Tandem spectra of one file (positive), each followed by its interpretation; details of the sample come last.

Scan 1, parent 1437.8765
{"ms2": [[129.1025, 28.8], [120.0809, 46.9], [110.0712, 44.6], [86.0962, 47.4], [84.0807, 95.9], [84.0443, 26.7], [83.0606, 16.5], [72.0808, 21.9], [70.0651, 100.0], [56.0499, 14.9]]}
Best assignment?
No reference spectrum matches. No confident formula. By mass alone: 129.1025 C6H13N2O+, 120.0809 C8H10N+, 110.0712 C5H8N3+, 86.0962 C5H12N+, 84.0807 C5H10N+, 84.0443 C4H6NO+, 83.0606 C4H7N2+, 72.0808 C4H10N+, 70.0651 C4H8N+, 56.0499 C3H6N+. Possible markers: 120.0809 (phenylalanine immonium), 110.0712 (histidine immonium), 86.0962 (leucine or isoleucine immonium). RT = 5.9 min

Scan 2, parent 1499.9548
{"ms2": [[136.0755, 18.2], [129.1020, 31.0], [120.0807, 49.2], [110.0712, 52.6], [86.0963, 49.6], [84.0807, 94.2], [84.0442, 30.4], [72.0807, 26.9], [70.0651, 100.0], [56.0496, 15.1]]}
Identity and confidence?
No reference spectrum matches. No confident formula. By mass alone: 136.0755 C8H10NO+, 129.1020 C6H13N2O+, 120.0807 C8H10N+, 110.0712 C5H8N3+, 86.0963 C5H12N+, 84.0807 C5H10N+, 84.0442 C4H6NO+, 72.0807 C4H10N+, 70.0651 C4H8N+, 56.0496 C3H6N+. Possible markers: 136.0755 (tyrosine immonium), 120.0807 (phenylalanine immonium), 110.0712 (histidine immonium). RT = 5.8 min

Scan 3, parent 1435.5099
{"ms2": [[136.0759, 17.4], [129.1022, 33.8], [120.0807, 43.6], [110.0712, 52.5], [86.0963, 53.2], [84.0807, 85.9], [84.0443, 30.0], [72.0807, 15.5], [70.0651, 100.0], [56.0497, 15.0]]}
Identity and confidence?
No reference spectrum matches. No confident formula. By mass alone: 136.0759 C8H10NO+, 129.1022 C6H13N2O+, 120.0807 C8H10N+, 110.0712 C5H8N3+, 86.0963 C5H12N+, 84.0807 C5H10N+, 84.0443 C4H6NO+, 72.0807 C4H10N+, 70.0651 C4H8N+, 56.0497 C3H6N+. Possible markers: 136.0759 (tyrosine immonium), 120.0807 (phenylalanine immonium), 110.0712 (histidine immonium). RT = 6.2 min

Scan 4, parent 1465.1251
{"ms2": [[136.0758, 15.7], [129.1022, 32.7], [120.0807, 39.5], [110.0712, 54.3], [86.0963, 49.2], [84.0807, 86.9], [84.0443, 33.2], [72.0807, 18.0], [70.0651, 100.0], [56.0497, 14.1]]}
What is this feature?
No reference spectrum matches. No confident formula. By mass alone: 136.0758 C8H10NO+, 129.1022 C6H13N2O+, 120.0807 C8H10N+, 110.0712 C5H8N3+, 86.0963 C5H12N+, 84.0807 C5H10N+, 84.0443 C4H6NO+, 72.0807 C4H10N+, 70.0651 C4H8N+, 56.0497 C3H6N+. Possible markers: 136.0758 (tyrosine immonium), 120.0807 (phenylalanine immonium), 110.0712 (histidine immonium). RT = 5.9 min

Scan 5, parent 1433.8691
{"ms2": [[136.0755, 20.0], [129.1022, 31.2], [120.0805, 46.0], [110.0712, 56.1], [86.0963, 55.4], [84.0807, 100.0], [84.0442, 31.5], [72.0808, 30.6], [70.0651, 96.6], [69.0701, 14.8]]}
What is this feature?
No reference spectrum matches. No confident formula. By mass alone: 136.0755 C8H10NO+, 129.1022 C6H13N2O+, 120.0805 C8H10N+, 110.0712 C5H8N3+, 86.0963 C5H12N+, 84.0807 C5H10N+, 84.0442 C4H6NO+, 72.0808 C4H10N+, 70.0651 C4H8N+, 69.0701 C5H9+. Possible markers: 136.0755 (tyrosine immonium), 120.0805 (phenylalanine immonium), 110.0712 (histidine immonium). RT = 6.2 min

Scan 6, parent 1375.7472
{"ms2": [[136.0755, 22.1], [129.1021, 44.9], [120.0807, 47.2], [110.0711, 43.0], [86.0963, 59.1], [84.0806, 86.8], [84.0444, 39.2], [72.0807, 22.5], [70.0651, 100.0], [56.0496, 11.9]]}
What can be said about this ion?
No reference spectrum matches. No confident formula. By mass alone: 136.0755 C8H10NO+, 129.1021 C6H13N2O+, 120.0807 C8H10N+, 110.0711 C5H8N3+, 86.0963 C5H12N+, 84.0806 C5H10N+, 84.0444 C4H6NO+, 72.0807 C4H10N+, 70.0651 C4H8N+, 56.0496 C3H6N+. Possible markers: 136.0755 (tyrosine immonium), 120.0807 (phenylalanine immonium), 110.0711 (histidine immonium). RT = 7.0 min

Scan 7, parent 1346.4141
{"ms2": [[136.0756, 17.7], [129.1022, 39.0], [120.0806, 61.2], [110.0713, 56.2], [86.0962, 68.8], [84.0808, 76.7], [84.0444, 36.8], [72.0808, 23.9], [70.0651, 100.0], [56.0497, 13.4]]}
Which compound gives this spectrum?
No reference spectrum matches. No confident formula. By mass alone: 136.0756 C8H10NO+, 129.1022 C6H13N2O+, 120.0806 C8H10N+, 110.0713 C5H8N3+, 86.0962 C5H12N+, 84.0808 C5H10N+, 84.0444 C4H6NO+, 72.0808 C4H10N+, 70.0651 C4H8N+, 56.0497 C3H6N+. Possible markers: 136.0756 (tyrosine immonium), 120.0806 (phenylalanine immonium), 110.0713 (histidine immonium). RT = 6.0 min

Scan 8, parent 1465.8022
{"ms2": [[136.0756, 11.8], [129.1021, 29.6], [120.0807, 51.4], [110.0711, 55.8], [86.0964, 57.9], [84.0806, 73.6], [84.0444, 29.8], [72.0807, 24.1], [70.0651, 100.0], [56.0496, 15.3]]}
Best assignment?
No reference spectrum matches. No confident formula. By mass alone: 136.0756 C8H10NO+, 129.1021 C6H13N2O+, 120.0807 C8H10N+, 110.0711 C5H8N3+, 86.0964 C5H12N+, 84.0806 C5H10N+, 84.0444 C4H6NO+, 72.0807 C4H10N+, 70.0651 C4H8N+, 56.0496 C3H6N+. Possible markers: 120.0807 (phenylalanine immonium), 110.0711 (histidine immonium), 86.0964 (leucine or isoleucine immonium). RT = 6.0 min

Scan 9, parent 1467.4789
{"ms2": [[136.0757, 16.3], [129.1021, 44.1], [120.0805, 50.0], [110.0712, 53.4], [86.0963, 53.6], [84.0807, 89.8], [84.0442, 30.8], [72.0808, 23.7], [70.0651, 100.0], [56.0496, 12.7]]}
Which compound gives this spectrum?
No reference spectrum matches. No confident formula. By mass alone: 136.0757 C8H10NO+, 129.1021 C6H13N2O+, 120.0805 C8H10N+, 110.0712 C5H8N3+, 86.0963 C5H12N+, 84.0807 C5H10N+, 84.0442 C4H6NO+, 72.0808 C4H10N+, 70.0651 C4H8N+, 56.0496 C3H6N+. Possible markers: 136.0757 (tyrosine immonium), 120.0805 (phenylalanine immonium), 110.0712 (histidine immonium). RT = 6.6 min

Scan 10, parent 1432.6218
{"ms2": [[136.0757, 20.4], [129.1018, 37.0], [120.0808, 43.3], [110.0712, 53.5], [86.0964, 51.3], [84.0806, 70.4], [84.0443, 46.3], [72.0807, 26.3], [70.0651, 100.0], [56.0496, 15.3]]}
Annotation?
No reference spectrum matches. No confident formula. By mass alone: 136.0757 C8H10NO+, 129.1018 C6H13N2O+, 120.0808 C8H10N+, 110.0712 C5H8N3+, 86.0964 C5H12N+, 84.0806 C5H10N+, 84.0443 C4H6NO+, 72.0807 C4H10N+, 70.0651 C4H8N+, 56.0496 C3H6N+. Possible markers: 136.0757 (tyrosine immonium), 120.0808 (phenylalanine immonium), 110.0712 (histidine immonium). RT = 6.9 min

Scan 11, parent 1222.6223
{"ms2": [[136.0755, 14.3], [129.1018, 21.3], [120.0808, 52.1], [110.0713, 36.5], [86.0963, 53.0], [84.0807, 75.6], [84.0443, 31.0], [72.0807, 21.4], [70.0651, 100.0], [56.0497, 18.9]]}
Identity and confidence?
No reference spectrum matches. No confident formula. By mass alone: 136.0755 C8H10NO+, 129.1018 C6H13N2O+, 120.0808 C8H10N+, 110.0713 C5H8N3+, 86.0963 C5H12N+, 84.0807 C5H10N+, 84.0443 C4H6NO+, 72.0807 C4H10N+, 70.0651 C4H8N+, 56.0497 C3H6N+. Possible markers: 120.0808 (phenylalanine immonium), 110.0713 (histidine immonium), 86.0963 (leucine or isoleucine immonium). RT = 5.7 min

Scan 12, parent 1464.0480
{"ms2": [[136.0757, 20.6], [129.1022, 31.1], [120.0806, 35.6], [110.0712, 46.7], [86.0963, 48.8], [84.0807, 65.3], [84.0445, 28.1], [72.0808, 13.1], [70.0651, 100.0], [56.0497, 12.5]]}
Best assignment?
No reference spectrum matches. No confident formula. By mass alone: 136.0757 C8H10NO+, 129.1022 C6H13N2O+, 120.0806 C8H10N+, 110.0712 C5H8N3+, 86.0963 C5H12N+, 84.0807 C5H10N+, 84.0445 C4H6NO+, 72.0808 C4H10N+, 70.0651 C4H8N+, 56.0497 C3H6N+. Possible markers: 136.0757 (tyrosine immonium), 120.0806 (phenylalanine immonium), 110.0712 (histidine immonium). RT = 6.2 min

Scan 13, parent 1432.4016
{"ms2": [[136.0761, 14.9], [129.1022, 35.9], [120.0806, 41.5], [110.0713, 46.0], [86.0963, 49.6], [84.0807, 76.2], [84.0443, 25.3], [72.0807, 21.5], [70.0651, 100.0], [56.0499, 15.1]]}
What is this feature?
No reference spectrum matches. No confident formula. By mass alone: 136.0761 C8H10NO+, 129.1022 C6H13N2O+, 120.0806 C8H10N+, 110.0713 C5H8N3+, 86.0963 C5H12N+, 84.0807 C5H10N+, 84.0443 C4H6NO+, 72.0807 C4H10N+, 70.0651 C4H8N+, 56.0499 C3H6N+. Possible markers: 120.0806 (phenylalanine immonium), 110.0713 (histidine immonium), 86.0963 (leucine or isoleucine immonium). RT = 6.5 min

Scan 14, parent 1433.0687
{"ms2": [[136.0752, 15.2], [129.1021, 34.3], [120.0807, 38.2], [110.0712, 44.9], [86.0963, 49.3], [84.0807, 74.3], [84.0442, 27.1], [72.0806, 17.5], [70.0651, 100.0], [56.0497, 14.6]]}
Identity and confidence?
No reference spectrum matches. No confident formula. By mass alone: 136.0752 C8H10NO+, 129.1021 C6H13N2O+, 120.0807 C8H10N+, 110.0712 C5H8N3+, 86.0963 C5H12N+, 84.0807 C5H10N+, 84.0442 C4H6NO+, 72.0806 C4H10N+, 70.0651 C4H8N+, 56.0497 C3H6N+. Possible markers: 136.0752 (tyrosine immonium), 120.0807 (phenylalanine immonium), 110.0712 (histidine immonium). RT = 6.2 min

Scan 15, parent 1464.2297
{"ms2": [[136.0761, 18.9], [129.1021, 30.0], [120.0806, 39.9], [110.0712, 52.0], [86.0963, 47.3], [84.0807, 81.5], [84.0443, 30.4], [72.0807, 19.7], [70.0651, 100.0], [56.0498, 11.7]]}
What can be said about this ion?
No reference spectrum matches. No confident formula. By mass alone: 136.0761 C8H10NO+, 129.1021 C6H13N2O+, 120.0806 C8H10N+, 110.0712 C5H8N3+, 86.0963 C5H12N+, 84.0807 C5H10N+, 84.0443 C4H6NO+, 72.0807 C4H10N+, 70.0651 C4H8N+, 56.0498 C3H6N+. Possible markers: 136.0761 (tyrosine immonium), 120.0806 (phenylalanine immonium), 110.0712 (histidine immonium). RT = 6.0 min

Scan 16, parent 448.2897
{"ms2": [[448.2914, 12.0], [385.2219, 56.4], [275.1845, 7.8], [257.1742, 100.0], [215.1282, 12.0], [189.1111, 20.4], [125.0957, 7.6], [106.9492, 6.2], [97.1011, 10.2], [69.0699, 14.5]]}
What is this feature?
Likely formula C22H38O8 ([M+NH4]+, ion C22H42NO8+). Estimated probability 0.70. RT = 6.1 min.
Peaks:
69.0699 C5H9+
97.1011 C7H13+
125.0957 C8H13O+
189.1111 C9H17O4+
215.1282 C11H19O4+
257.1742 C14H25O4+
275.1845 C14H27O5+
385.2219 C20H33O7+ loss of C2H9NO
448.2914 C22H42NO8+ precursor
Ranked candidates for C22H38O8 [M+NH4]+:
12% CC(C)(COC(=O)CCCCCCCC(=O)O)COC(=O)CCCCCCC(=O)O (in silico)
88% other

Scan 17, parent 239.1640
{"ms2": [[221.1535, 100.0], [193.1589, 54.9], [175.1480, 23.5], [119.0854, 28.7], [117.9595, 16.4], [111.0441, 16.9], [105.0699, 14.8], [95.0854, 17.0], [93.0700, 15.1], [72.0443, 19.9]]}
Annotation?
[M+H]+ of C14H22O3; best candidate, uncertain: 3,4-Dimethyl-5-pentyl-2-furanpropanoic acid, CCCCCc1oc(CCC(=O)O)c(C)c1C. Estimated probability 0.56. RT = 6.0 min.
Peaks:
93.0700 C7H9+
95.0854 C7H11+
105.0699 C8H9+
111.0441 C6H7O2+
119.0854 C9H11+
175.1480 C13H19+ loss of CH2O2 + H2O
193.1589 C13H21O+ loss of CH2O2
221.1535 C14H21O2+ loss of H2O
Ranked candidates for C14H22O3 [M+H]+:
56% 3,4-Dimethyl-5-pentyl-2-furanpropanoic acid, CCCCCc1oc(CCC(=O)O)c(C)c1C
44% other

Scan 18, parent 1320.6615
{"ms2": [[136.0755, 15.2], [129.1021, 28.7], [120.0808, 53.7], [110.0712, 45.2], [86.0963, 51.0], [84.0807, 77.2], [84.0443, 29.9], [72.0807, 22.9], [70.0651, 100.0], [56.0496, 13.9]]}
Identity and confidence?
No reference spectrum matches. No confident formula. By mass alone: 136.0755 C8H10NO+, 129.1021 C6H13N2O+, 120.0808 C8H10N+, 110.0712 C5H8N3+, 86.0963 C5H12N+, 84.0807 C5H10N+, 84.0443 C4H6NO+, 72.0807 C4H10N+, 70.0651 C4H8N+, 56.0496 C3H6N+. Possible markers: 136.0755 (tyrosine immonium), 120.0808 (phenylalanine immonium), 110.0712 (histidine immonium). RT = 5.7 min

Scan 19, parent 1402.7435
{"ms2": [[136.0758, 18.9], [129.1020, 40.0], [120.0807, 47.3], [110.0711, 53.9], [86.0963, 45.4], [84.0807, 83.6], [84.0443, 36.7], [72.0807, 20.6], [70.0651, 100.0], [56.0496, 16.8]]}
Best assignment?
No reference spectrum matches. No confident formula. By mass alone: 136.0758 C8H10NO+, 129.1020 C6H13N2O+, 120.0807 C8H10N+, 110.0711 C5H8N3+, 86.0963 C5H12N+, 84.0807 C5H10N+, 84.0443 C4H6NO+, 72.0807 C4H10N+, 70.0651 C4H8N+, 56.0496 C3H6N+. Possible markers: 136.0758 (tyrosine immonium), 120.0807 (phenylalanine immonium), 110.0711 (histidine immonium). RT = 6.0 min

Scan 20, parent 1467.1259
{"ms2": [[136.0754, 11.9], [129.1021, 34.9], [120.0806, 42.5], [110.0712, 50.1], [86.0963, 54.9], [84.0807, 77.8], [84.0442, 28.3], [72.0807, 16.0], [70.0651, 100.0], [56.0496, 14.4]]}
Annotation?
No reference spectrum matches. No confident formula. By mass alone: 136.0754 C8H10NO+, 129.1021 C6H13N2O+, 120.0806 C8H10N+, 110.0712 C5H8N3+, 86.0963 C5H12N+, 84.0807 C5H10N+, 84.0442 C4H6NO+, 72.0807 C4H10N+, 70.0651 C4H8N+, 56.0496 C3H6N+. Possible markers: 120.0806 (phenylalanine immonium), 110.0712 (histidine immonium), 86.0963 (leucine or isoleucine immonium). RT = 6.3 min

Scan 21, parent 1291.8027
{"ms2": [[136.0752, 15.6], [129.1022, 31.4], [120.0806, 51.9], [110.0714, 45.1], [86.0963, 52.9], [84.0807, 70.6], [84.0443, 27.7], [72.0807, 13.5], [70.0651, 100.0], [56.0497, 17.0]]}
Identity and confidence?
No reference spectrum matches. No confident formula. By mass alone: 136.0752 C8H10NO+, 129.1022 C6H13N2O+, 120.0806 C8H10N+, 110.0714 C5H8N3+, 86.0963 C5H12N+, 84.0807 C5H10N+, 84.0443 C4H6NO+, 72.0807 C4H10N+, 70.0651 C4H8N+, 56.0497 C3H6N+. Possible markers: 136.0752 (tyrosine immonium), 120.0806 (phenylalanine immonium), 110.0714 (histidine immonium). RT = 5.7 min

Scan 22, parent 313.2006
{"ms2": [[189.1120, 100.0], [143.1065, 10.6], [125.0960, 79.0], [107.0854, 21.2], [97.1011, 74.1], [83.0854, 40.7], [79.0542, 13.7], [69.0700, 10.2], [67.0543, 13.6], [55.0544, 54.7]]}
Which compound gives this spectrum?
Best ion formula, uncertain: C17H29O5+. Estimated probability 0.88. RT = 6.1 min.
Peaks:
55.0544 C4H7+
67.0543 C5H7+
69.0700 C5H9+
79.0542 C6H7+
83.0854 C6H11+
97.1011 C7H13+
107.0854 C8H11+
125.0960 C8H13O+
143.1065 C8H15O2+
189.1120 C9H17O4+

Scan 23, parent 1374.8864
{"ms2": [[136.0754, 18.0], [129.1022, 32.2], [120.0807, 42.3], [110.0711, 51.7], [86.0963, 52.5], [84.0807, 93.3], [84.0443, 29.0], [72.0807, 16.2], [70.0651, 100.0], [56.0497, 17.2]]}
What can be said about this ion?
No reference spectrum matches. No confident formula. By mass alone: 136.0754 C8H10NO+, 129.1022 C6H13N2O+, 120.0807 C8H10N+, 110.0711 C5H8N3+, 86.0963 C5H12N+, 84.0807 C5H10N+, 84.0443 C4H6NO+, 72.0807 C4H10N+, 70.0651 C4H8N+, 56.0497 C3H6N+. Possible markers: 136.0754 (tyrosine immonium), 120.0807 (phenylalanine immonium), 110.0711 (histidine immonium). RT = 6.1 min

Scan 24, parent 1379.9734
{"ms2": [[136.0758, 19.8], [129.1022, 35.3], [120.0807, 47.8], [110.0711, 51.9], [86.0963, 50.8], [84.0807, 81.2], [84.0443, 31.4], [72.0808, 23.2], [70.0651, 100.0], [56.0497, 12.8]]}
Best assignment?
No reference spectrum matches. No confident formula. By mass alone: 136.0758 C8H10NO+, 129.1022 C6H13N2O+, 120.0807 C8H10N+, 110.0711 C5H8N3+, 86.0963 C5H12N+, 84.0807 C5H10N+, 84.0443 C4H6NO+, 72.0808 C4H10N+, 70.0651 C4H8N+, 56.0497 C3H6N+. Possible markers: 136.0758 (tyrosine immonium), 120.0807 (phenylalanine immonium), 110.0711 (histidine immonium). RT = 5.7 min

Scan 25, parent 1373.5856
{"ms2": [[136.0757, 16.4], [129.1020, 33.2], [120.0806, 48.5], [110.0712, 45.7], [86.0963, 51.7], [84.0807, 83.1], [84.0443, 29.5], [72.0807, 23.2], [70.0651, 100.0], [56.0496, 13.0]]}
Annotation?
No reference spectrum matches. No confident formula. By mass alone: 136.0757 C8H10NO+, 129.1020 C6H13N2O+, 120.0806 C8H10N+, 110.0712 C5H8N3+, 86.0963 C5H12N+, 84.0807 C5H10N+, 84.0443 C4H6NO+, 72.0807 C4H10N+, 70.0651 C4H8N+, 56.0496 C3H6N+. Possible markers: 136.0757 (tyrosine immonium), 120.0806 (phenylalanine immonium), 110.0712 (histidine immonium). RT = 6.3 min

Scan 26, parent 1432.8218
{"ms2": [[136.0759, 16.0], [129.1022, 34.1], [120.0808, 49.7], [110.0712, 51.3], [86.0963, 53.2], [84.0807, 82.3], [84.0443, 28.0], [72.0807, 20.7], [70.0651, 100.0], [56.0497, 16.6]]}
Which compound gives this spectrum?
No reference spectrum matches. No confident formula. By mass alone: 136.0759 C8H10NO+, 129.1022 C6H13N2O+, 120.0808 C8H10N+, 110.0712 C5H8N3+, 86.0963 C5H12N+, 84.0807 C5H10N+, 84.0443 C4H6NO+, 72.0807 C4H10N+, 70.0651 C4H8N+, 56.0497 C3H6N+. Possible markers: 136.0759 (tyrosine immonium), 120.0808 (phenylalanine immonium), 110.0712 (histidine immonium). RT = 6.0 min

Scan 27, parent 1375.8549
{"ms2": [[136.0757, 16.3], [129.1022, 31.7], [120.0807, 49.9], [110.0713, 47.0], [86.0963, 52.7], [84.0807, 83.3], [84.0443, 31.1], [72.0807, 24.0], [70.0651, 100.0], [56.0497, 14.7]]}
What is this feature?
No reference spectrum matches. No confident formula. By mass alone: 136.0757 C8H10NO+, 129.1022 C6H13N2O+, 120.0807 C8H10N+, 110.0713 C5H8N3+, 86.0963 C5H12N+, 84.0807 C5H10N+, 84.0443 C4H6NO+, 72.0807 C4H10N+, 70.0651 C4H8N+, 56.0497 C3H6N+. Possible markers: 136.0757 (tyrosine immonium), 120.0807 (phenylalanine immonium), 110.0713 (histidine immonium). RT = 5.7 min

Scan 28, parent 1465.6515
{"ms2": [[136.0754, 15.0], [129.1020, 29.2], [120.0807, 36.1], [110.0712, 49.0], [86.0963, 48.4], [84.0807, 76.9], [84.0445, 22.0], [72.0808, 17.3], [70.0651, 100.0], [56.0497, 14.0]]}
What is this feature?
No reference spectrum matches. No confident formula. By mass alone: 136.0754 C8H10NO+, 129.1020 C6H13N2O+, 120.0807 C8H10N+, 110.0712 C5H8N3+, 86.0963 C5H12N+, 84.0807 C5H10N+, 84.0445 C4H6NO+, 72.0808 C4H10N+, 70.0651 C4H8N+, 56.0497 C3H6N+. Possible markers: 136.0754 (tyrosine immonium), 120.0807 (phenylalanine immonium), 110.0712 (histidine immonium). RT = 5.9 min

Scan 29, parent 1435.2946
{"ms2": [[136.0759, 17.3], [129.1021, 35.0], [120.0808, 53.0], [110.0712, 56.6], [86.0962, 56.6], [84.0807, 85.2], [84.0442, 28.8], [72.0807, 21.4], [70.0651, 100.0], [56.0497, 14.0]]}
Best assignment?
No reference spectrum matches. No confident formula. By mass alone: 136.0759 C8H10NO+, 129.1021 C6H13N2O+, 120.0808 C8H10N+, 110.0712 C5H8N3+, 86.0962 C5H12N+, 84.0807 C5H10N+, 84.0442 C4H6NO+, 72.0807 C4H10N+, 70.0651 C4H8N+, 56.0497 C3H6N+. Possible markers: 136.0759 (tyrosine immonium), 120.0808 (phenylalanine immonium), 110.0712 (histidine immonium). RT = 6.7 min

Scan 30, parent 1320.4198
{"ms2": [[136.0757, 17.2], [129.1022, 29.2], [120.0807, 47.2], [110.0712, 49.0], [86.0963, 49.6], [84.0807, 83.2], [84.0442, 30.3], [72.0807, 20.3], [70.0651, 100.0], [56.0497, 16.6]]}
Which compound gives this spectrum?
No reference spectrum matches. No confident formula. By mass alone: 136.0757 C8H10NO+, 129.1022 C6H13N2O+, 120.0807 C8H10N+, 110.0712 C5H8N3+, 86.0963 C5H12N+, 84.0807 C5H10N+, 84.0442 C4H6NO+, 72.0807 C4H10N+, 70.0651 C4H8N+, 56.0497 C3H6N+. Possible markers: 136.0757 (tyrosine immonium), 120.0807 (phenylalanine immonium), 110.0712 (histidine immonium). RT = 6.0 min

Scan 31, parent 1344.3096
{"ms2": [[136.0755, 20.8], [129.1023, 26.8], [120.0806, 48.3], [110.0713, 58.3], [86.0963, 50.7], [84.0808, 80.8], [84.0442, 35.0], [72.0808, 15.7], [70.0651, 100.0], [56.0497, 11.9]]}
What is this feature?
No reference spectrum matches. No confident formula. By mass alone: 136.0755 C8H10NO+, 129.1023 C6H13N2O+, 120.0806 C8H10N+, 110.0713 C5H8N3+, 86.0963 C5H12N+, 84.0808 C5H10N+, 84.0442 C4H6NO+, 72.0808 C4H10N+, 70.0651 C4H8N+, 56.0497 C3H6N+. Possible markers: 136.0755 (tyrosine immonium), 120.0806 (phenylalanine immonium), 110.0713 (histidine immonium). RT = 5.7 min

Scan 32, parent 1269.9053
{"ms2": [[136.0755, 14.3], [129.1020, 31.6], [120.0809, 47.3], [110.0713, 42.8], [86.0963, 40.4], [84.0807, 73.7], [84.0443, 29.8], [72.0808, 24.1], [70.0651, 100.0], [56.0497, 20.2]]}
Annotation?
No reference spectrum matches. No confident formula. By mass alone: 136.0755 C8H10NO+, 129.1020 C6H13N2O+, 120.0809 C8H10N+, 110.0713 C5H8N3+, 86.0963 C5H12N+, 84.0807 C5H10N+, 84.0443 C4H6NO+, 72.0808 C4H10N+, 70.0651 C4H8N+, 56.0497 C3H6N+. Possible markers: 120.0809 (phenylalanine immonium), 110.0713 (histidine immonium), 86.0963 (leucine or isoleucine immonium). RT = 6.0 min

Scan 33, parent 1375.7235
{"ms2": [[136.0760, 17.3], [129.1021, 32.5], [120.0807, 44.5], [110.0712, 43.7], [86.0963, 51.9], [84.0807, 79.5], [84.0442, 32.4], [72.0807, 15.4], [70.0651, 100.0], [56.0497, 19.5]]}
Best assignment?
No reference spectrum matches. No confident formula. By mass alone: 136.0760 C8H10NO+, 129.1021 C6H13N2O+, 120.0807 C8H10N+, 110.0712 C5H8N3+, 86.0963 C5H12N+, 84.0807 C5H10N+, 84.0442 C4H6NO+, 72.0807 C4H10N+, 70.0651 C4H8N+, 56.0497 C3H6N+. Possible markers: 136.0760 (tyrosine immonium), 120.0807 (phenylalanine immonium), 110.0712 (histidine immonium). RT = 6.3 min

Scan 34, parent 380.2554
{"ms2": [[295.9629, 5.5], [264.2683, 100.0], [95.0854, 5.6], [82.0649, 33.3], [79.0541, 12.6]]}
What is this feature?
Probably SPBP 18:1;O2, C18H38NO5P, as [M+H]+. RT = 6.9 min

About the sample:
Organism: Mus musculus
Mass spectrometer: Q Exactive
Sample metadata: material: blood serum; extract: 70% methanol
Project: BAAT knockout mouse metabolome
Accession: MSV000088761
